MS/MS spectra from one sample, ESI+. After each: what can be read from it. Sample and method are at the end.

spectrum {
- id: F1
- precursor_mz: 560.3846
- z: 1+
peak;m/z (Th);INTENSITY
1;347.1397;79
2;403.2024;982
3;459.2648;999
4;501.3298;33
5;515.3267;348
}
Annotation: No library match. Formula candidates: C33H55NO4P+ 0.10. Mass differences fit C2H7N to 515.3267. RT 32.6 min.

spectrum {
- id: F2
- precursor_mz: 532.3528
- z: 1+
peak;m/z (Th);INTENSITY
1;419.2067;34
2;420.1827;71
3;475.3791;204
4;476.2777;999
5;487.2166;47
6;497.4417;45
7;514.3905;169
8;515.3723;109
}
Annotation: Ion formula probably C31H51NO4P+. This ion alone may not settle the call. Some main peaks are unassigned, so the spectrum may be mixed. RT 32.6 min.

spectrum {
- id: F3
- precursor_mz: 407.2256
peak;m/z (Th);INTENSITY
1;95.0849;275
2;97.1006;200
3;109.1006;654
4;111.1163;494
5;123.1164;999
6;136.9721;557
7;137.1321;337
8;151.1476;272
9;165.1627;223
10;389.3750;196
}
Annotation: C20H39O4S2+; most likely C20H38O4S2 as [M+H]+. No structure assigned. (p = 0.77). RT 32.8 min.
Annotated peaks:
- 95.0849 C7H11+
- 97.1006 C7H13+
- 109.1006 C8H13+
- 111.1163 C8H15+
- 123.1164 C9H15+
- 136.9721 C3H5O2S2+
- 137.1321 C10H17+
- 151.1476 C11H19+
- 165.1627 C12H21+

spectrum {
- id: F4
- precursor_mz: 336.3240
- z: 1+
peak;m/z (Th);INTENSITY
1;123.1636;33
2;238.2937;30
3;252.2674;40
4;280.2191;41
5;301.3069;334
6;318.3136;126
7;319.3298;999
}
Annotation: The ion is C22H42NO+. A better scan would help confirm this. Some main peaks are unassigned, so the spectrum may be mixed. RT 33.2 min.

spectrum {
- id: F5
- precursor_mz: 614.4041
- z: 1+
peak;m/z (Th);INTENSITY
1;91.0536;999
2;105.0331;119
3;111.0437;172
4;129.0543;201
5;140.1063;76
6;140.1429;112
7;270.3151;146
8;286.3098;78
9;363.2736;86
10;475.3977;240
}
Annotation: C36H56NO7+; most likely C36H52O7 as [M+NH4]+. No structure assigned. A better scan would help confirm this. (p = 0.72). RT 33.0 min.
Chance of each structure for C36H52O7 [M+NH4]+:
- CCCCCCCCCCCCCCCC(=O)OCC(O)C1OC(c2ccccc2)OC2COC(c3ccccc3)OC21: 0.13
- CC(C)CCCCCCCCCCCCC(=O)OCC(O)C1OC(c2ccccc2)OC2COC(c3ccccc3)OC21: 0.07
- something else: 0.80
Annotated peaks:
- 91.0536 C7H7+
- 105.0331 C7H5O+
- 111.0437 C6H7O2+
- 129.0543 C6H9O3+
- 270.3151 C18H40N+
- 286.3098 C18H40NO+
- 363.2736 C19H39O6+

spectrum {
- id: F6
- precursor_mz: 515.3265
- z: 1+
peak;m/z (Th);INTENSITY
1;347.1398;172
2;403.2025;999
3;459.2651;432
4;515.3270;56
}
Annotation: C31H48O4P+; most likely C31H47O4P as [M+H]+. No structure assigned. (p = 0.85). RT 32.6 min.
Annotated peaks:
- 347.1398 C19H24O4P+
- 403.2025 C23H32O4P+
- 459.2651 C27H40O4P+ loss of C4H8
- 515.3270 precursor

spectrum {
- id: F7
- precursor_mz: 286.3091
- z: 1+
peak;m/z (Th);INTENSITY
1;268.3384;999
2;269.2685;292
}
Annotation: Ion formula probably C18H40NO+. Some main peaks are unassigned, so the spectrum may be mixed. RT 32.9 min.

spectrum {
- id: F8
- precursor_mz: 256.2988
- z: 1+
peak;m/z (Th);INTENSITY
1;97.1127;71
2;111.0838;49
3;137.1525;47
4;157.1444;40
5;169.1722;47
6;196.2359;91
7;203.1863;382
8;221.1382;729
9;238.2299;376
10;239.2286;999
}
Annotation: Ion formula probably C17H38N+. RT 32.8 min.

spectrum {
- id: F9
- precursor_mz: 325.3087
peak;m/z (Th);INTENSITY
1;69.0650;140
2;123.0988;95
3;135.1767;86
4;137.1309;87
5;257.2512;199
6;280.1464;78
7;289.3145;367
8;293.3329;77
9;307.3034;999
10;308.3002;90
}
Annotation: The ion is C21H41O2+. A better scan would help confirm this. RT 33.1 min.

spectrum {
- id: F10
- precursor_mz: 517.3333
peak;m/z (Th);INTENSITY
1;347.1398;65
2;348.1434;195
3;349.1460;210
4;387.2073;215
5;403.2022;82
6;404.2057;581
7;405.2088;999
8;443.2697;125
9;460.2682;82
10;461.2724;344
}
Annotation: Ion formula probably C31H48O4P+. The selected precursor is its M+2 isotope peak. RT 32.6 min.

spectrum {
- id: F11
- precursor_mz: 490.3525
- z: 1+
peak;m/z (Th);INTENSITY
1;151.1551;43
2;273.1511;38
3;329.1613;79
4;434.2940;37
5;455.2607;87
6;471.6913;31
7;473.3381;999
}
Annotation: Ion formula probably C29H48NO5+. A better scan would help confirm this. Some main peaks are unassigned, so the spectrum may be mixed. RT 33.0 min.

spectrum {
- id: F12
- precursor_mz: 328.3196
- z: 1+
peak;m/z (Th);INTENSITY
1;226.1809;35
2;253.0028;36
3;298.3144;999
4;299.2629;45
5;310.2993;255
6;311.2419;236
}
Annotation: Ion formula probably C20H42NO2+. RT 32.4 min.

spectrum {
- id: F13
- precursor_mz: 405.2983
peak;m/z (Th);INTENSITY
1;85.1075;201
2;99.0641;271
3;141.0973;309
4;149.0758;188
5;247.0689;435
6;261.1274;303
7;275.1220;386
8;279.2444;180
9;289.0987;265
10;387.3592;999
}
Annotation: The ion is C25H41O4+. A better scan would help confirm this. Some main peaks are unassigned, so the spectrum may be mixed. RT 33.1 min.

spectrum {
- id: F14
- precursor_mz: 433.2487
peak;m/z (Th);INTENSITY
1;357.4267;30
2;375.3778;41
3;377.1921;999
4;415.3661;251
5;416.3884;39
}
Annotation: Ion formula probably C25H38O4P+. A better scan would help confirm this. Some main peaks are unassigned, so the spectrum may be mixed. RT 32.6 min.

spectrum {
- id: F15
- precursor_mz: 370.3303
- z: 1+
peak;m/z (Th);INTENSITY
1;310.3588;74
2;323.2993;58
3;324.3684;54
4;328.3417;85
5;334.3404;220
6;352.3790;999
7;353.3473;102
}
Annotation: Ion formula probably C22H44NO3+. A better scan would help confirm this. Some main peaks are unassigned, so the spectrum may be mixed. RT 33.0 min.

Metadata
Organism: Homo sapiens
Instrument: LTQ Orbitrap Velos
Study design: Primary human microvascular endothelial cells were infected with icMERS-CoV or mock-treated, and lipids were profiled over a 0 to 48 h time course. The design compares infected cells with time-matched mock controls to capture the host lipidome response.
Run details: extract: MPLEx chloroform phase (lipids); treatment: mock infection; time: 36 h; material: primary human microvascular endothelial cells; method: lipidomics, positive mode, HSS T3 column, LTQ Orbitrap Velos
Title: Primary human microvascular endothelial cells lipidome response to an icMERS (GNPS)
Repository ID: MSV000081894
